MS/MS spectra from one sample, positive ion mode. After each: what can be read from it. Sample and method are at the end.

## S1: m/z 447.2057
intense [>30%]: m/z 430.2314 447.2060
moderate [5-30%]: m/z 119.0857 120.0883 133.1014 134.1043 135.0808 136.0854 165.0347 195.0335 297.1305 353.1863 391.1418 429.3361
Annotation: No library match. No confident formula. Precursor loses C4H8 to 391.1418. Low-mass fragments fit 133.1014 C10H13+, 119.0857 C9H11+. tR 51 s.

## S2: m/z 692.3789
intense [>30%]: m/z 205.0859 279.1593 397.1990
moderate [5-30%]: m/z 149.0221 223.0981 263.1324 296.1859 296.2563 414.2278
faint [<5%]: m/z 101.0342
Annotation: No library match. Tentative formulas, best first: C40H54NO9+ (score 0.15, explains 96%). tR 75 s.

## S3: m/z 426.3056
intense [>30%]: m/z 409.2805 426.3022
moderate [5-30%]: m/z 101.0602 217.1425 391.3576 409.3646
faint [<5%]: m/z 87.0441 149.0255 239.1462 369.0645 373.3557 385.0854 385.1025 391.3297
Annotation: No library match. No confident formula. Precursor loses NH3 to 409.2805. Low-mass fragments fit 87.0441 C4H7O2+. tR 191 s.

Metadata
Method: positive mode
Run type: pooled QC
Title: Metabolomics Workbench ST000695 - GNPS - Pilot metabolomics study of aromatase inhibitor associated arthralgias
